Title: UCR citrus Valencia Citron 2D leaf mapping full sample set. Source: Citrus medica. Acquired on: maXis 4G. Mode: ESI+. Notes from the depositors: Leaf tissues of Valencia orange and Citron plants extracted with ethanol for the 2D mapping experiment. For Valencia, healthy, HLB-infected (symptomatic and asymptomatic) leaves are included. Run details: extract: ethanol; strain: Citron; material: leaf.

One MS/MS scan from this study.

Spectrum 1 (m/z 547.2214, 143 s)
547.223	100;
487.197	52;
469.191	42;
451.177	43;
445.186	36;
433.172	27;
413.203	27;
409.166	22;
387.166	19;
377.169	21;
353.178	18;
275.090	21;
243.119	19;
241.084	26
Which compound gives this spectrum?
Precursor loses C2H4O2 to 487.197.
